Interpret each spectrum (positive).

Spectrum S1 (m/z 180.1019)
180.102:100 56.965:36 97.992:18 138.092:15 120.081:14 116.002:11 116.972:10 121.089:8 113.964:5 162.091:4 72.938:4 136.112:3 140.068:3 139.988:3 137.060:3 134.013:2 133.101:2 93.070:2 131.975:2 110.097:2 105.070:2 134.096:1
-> Ion formula C10H14NO2+; adduct and structure open. This scan alone may not settle the call. RT 253 s.

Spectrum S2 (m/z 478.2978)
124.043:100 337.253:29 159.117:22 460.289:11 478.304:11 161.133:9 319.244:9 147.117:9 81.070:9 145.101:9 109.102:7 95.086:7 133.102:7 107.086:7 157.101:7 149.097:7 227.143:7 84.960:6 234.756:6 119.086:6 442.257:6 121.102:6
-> Tentative composition C27H44NO4S+. This scan alone may not settle the call. (p = 0.80). RT 253 s.
Assigned peaks: 81.070 C6H9+; 95.086 C7H11+; 107.086 C8H11+; 109.102 C8H13+; 119.086 C9H11+; 121.102 C9H13+; 124.043 C3H10NO2S+; 133.102 C10H13+; 145.101 C11H13+; 147.117 C11H15+; 149.097 C10H13O+; 157.101 C12H13+; 159.117 C12H15+; 161.133 C12H17+; 227.143 C16H19O+; 337.253 C24H33O+; 460.289 C27H42NO3S+ (H2O lost); 478.304 C27H44NO4S+ (precursor)

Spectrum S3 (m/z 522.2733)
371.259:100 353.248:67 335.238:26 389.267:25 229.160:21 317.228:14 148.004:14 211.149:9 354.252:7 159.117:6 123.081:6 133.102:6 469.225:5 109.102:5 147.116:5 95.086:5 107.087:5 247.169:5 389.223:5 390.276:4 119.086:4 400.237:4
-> Ion formula C24H44NO9S+; adduct and structure open. RT 254 s.

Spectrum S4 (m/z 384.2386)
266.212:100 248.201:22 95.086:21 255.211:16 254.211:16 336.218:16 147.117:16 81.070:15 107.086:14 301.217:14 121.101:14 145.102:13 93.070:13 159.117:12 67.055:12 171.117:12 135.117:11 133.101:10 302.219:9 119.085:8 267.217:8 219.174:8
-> Tentative composition C20H34NO6+. (p = 0.76). RT 254 s.
Assigned peaks: 67.055 C5H7+; 81.070 C6H9+; 93.070 C7H9+; 95.086 C7H11+; 107.086 C8H11+; 119.085 C9H11+; 121.101 C9H13+; 133.101 C10H13+; 135.117 C10H15+; 145.102 C11H13+; 147.117 C11H15+; 159.117 C12H15+; 171.117 C13H15+; 219.174 C15H23O+; 248.201 C16H26NO+; 255.211 C19H27+; 266.212 C16H28NO2+; 336.218 C19H30NO4+ (CH4O2 lost)

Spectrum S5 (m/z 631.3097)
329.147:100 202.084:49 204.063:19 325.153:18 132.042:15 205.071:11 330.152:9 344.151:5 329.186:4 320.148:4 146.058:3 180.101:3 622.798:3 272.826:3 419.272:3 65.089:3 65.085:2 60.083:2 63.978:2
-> Tentative composition C33H44N4NaO7+. (p = 0.51). RT 255 s.
Chance of each structure for C33H44N4O7 [M+Na]+: 0.25 CCC1=C(C)C(Cc2[nH]c(Cc3[nH]c(CC4NC(=O)C(C)=C4CCO)c(C)c3CCC(=O)O)c(CCC(=O)O)c2C)NC1=O; 0.75 something else
Assigned peaks: 132.042 C6H7NNaO+; 202.084 C10H13NNaO2+; 204.063 C9H11NNaO3+; 205.071 C8H13O6+; 320.148 C15H23NNaO5+; 325.153 C17H22N2NaO3+; 329.186 C19H25N2O3+; 344.151 C19H22NO5+

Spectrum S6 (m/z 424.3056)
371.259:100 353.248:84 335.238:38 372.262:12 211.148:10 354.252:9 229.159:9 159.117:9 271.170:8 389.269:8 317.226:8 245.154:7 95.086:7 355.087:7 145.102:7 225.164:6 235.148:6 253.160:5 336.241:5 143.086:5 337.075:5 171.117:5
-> Likely 3-Dehydrocholic acid, CC(CCC(=O)O)C1CCC2C3C(O)CC4CC(=O)CCC4(C)C3CC(O)C12C or a close isomer (C24H38O5, [M+NH4]+). Likely class: Steroids and steroid derivatives. (p = 0.86). RT 256 s.
Chance of each structure for C24H38O5 [M+NH4]+: 0.38 3-Dehydrocholic acid, CC(CCC(=O)O)C1CCC2C3C(O)CC4CC(=O)CCC4(C)C3CC(O)C12C; 0.62 something else
Assigned peaks: 95.086 C7H11+; 143.086 C11H11+; 145.102 C11H13+; 159.117 C12H15+; 171.117 C13H15+; 211.148 C16H19+; 225.164 C17H21+; 229.159 C16H21O+; 335.238 C24H31O+ (H11NO4 lost); 353.248 C24H33O2+ (H9NO3 lost); 371.259 C24H35O3+ (2 H2O + NH3 lost); 389.269 C24H37O4+ (H2O + NH3 lost)

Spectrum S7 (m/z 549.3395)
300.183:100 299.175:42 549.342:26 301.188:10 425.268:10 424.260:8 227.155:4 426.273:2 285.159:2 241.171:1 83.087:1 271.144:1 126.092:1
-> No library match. No confident formula. RT 256 s.

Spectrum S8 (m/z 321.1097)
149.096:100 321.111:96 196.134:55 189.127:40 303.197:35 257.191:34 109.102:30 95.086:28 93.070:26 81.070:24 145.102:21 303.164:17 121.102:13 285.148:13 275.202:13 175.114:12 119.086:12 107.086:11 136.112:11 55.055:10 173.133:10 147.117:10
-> Tentative composition C18H18NaO4+. This scan alone may not settle the call. (p = 0.69). RT 257 s.
Chance of each structure for C18H18O4 [M+Na]+: 0.21 metochalcone, COc1ccc(C=CC(=O)c2ccc(OC)cc2OC)cc1; 0.03 5,7-dimethoxy-8-methyl-2-phenyl-2,3-dihydrochromen-4-one, COc1cc(OC)c2c(c1C)OC(c1ccccc1)CC2=O; 0.76 something else
Assigned peaks: 55.055 C4H7+; 81.070 C6H9+; 93.070 C7H9+; 95.086 C7H11+; 107.086 C8H11+; 109.102 C8H13+; 119.086 C9H11+; 121.102 C9H13+; 145.102 C11H13+; 147.117 C11H15+; 149.096 C10H13O+; 321.111 C18H18NaO4+ (precursor)

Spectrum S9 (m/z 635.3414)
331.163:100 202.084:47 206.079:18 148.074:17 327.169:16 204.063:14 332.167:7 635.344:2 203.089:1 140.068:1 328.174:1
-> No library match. Ranked ion formulas (unconfirmed): C33H48N4NaO7+ 0.13. RT 257 s.

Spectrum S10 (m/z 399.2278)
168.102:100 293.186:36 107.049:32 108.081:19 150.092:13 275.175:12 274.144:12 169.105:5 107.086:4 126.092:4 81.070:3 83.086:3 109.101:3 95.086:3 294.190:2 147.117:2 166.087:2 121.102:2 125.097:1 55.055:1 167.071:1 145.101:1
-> C23H31N2O4+; most likely C23H30N2O4 as [M+H]+. No structure assigned. (p = 0.84). RT 258 s.
Assigned peaks: 107.049 C7H7O+; 107.086 C8H11+; 108.081 C7H10N+; 150.092 C9H12NO+; 168.102 C9H14NO2+; 274.144 C16H20NO3+; 275.175 C16H23N2O2+; 293.186 C16H25N2O3+

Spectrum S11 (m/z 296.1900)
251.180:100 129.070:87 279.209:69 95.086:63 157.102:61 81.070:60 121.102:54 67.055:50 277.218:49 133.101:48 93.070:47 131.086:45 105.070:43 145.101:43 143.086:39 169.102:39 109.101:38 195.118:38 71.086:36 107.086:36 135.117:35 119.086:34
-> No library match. No confident formula. Fragments with one fitting formula: 145.101 C11H13+, 135.117 C10H15+, 133.101 C10H13+, 131.086 C10H11+, 121.102 C9H13+, 119.086 C9H11+, 109.101 C8H13+, 107.086 C8H11+, 105.070 C8H9+, 95.086 C7H11+, 93.070 C7H9+, 81.070 C6H9+, 71.086 C5H11+, 67.055 C5H7+. RT 258 s.

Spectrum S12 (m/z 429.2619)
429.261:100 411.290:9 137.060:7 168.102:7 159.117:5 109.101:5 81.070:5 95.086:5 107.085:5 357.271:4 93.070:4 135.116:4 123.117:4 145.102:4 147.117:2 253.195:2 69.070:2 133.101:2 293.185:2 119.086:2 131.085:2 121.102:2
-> C24H38NaO5+; most likely C24H38O5 as [M+Na]+. No structure assigned. This scan alone may not settle the call. (p = 0.72). RT 259 s.
Chance of each structure for C24H38O5 [M+Na]+: 0.13 3beta,7alpha,12alpha-Trihydroxychol-5-en-24-oic Acid, CC(CCC(=O)O)C1CCC2C3C(O)C=C4CC(O)CCC4(C)C3CC(O)C12C; 0.87 something else
Assigned peaks: 69.070 C5H9+; 81.070 C6H9+; 93.070 C7H9+; 95.086 C7H11+; 107.085 C8H11+; 109.101 C8H13+; 119.086 C9H11+; 121.102 C9H13+; 123.117 C9H15+; 131.085 C10H11+; 133.101 C10H13+; 135.116 C10H15+; 137.060 C8H9O2+; 145.102 C11H13+; 147.117 C11H15+; 159.117 C12H15+; 253.195 C19H25+; 429.261 C24H38NaO5+ (precursor)

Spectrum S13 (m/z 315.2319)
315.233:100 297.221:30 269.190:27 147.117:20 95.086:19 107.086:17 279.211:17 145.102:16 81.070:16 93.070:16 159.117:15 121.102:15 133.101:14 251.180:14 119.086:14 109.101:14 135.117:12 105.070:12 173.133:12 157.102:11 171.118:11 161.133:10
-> [M+H-H2O]+ of C21H32O3; best candidate, uncertain: Alfaxalone, CC(=O)C1CCC2C3CCC4CC(O)CCC4(C)C3C(=O)CC12C. (p = 0.51). RT 260 s.
Chance of each structure: 0.51 Alfaxalone, CC(=O)C1CCC2C3CCC4CC(O)CCC4(C)C3C(=O)CC12C as [M+H-H2O]+; 0.10 16-Dehydropregnenolone, CC(=O)C1=CCC2C3CC=C4CC(O)CCC4(C)C3CCC12C as [M+H]+; 0.09 CC(=O)C1=CC(O)C2C3CCC4CC(O)CCC4(C)C3CCC12C as [M+H-H2O]+; 0.07 CC(=O)C12OC1CC1C3CCC4CC(O)CCC4(C)C3CCC12C as [M+H-H2O]+; 0.23 something else
Assigned peaks: 81.070 C6H9+; 93.070 C7H9+; 95.086 C7H11+; 105.070 C8H9+; 107.086 C8H11+; 109.101 C8H13+; 119.086 C9H11+; 121.102 C9H13+; 133.101 C10H13+; 135.117 C10H15+; 145.102 C11H13+; 147.117 C11H15+; 157.102 C12H13+; 159.117 C12H15+; 161.133 C12H17+; 171.118 C13H15+; 173.133 C13H17+; 251.180 C19H23+ (C2H8O2 lost); 269.190 C19H25O+ (C2H6O lost); 279.211 C21H27+ (2 H2O lost); 297.221 C21H29O+ (H2O lost); 315.233 C21H31O2+ (precursor)

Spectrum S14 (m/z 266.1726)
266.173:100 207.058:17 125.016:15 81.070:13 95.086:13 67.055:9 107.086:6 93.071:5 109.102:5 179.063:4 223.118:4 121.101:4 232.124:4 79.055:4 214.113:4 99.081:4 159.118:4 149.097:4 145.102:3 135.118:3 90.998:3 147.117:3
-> Tentative composition C13H25NNaO3+. This ion alone may not settle the call. (p = 0.83). RT 260 s.
Assigned peaks: 67.055 C5H7+; 79.055 C6H7+; 81.070 C6H9+; 93.071 C7H9+; 95.086 C7H11+; 99.081 C6H11O+; 107.086 C8H11+; 109.102 C8H13+; 121.101 C9H13+; 135.118 C10H15+; 145.102 C11H13+; 147.117 C11H15+; 149.097 C10H13O+; 159.118 C12H15+; 266.173 C13H25NNaO3+ (precursor)

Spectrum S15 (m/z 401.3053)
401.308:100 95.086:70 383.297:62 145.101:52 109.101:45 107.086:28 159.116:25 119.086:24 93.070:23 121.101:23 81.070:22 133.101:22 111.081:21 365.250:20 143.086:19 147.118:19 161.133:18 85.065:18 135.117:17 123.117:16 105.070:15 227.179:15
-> C26H41O3+; most likely C26H40O3 as [M+H]+. No structure assigned. (p = 0.85). RT 261 s.
Chance of each structure for C26H40O3 [M+H]+: 0.41 Inecalcitol, CC(CC#CC(C)(C)O)C1CCC2C(=CC=C3CC(O)CC(O)C3)CCCC21C; 0.15 C=C1C(=CC=C2CCCC3(C)C2CCC3C(C)CCCC(C)=O)CC(O)CC1O; 0.10 CC(=O)CCCC(C)C1CCC2C3=CC=C4CC(O)CC(O)C4(C)C3CCC21C; 0.04 C=C1C(=CC=CC2CCCC(C(C)CC#CC(C)(C)O)C2(C)C)CC(O)CC1O; 0.04 C=C1C(=CC=C2CCCC3(C)C(=CCCCC(C)(C)O)CCC23)CC(O)CC1O; 0.26 something else
Assigned peaks: 81.070 C6H9+; 85.065 C5H9O+; 93.070 C7H9+; 95.086 C7H11+; 105.070 C8H9+; 107.086 C8H11+; 109.101 C8H13+; 111.081 C7H11O+; 119.086 C9H11+; 121.101 C9H13+; 123.117 C9H15+; 133.101 C10H13+; 135.117 C10H15+; 143.086 C11H11+; 145.101 C11H13+; 147.118 C11H15+; 159.116 C12H15+; 161.133 C12H17+; 401.308 C26H41O3+ (precursor)

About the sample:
Organism: Rattus norvegicus
MS platform: Q Exactive
Preparation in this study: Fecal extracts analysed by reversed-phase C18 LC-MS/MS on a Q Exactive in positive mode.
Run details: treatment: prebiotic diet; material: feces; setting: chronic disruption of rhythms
Title: ONR Primary - Rat - fecal
Accession: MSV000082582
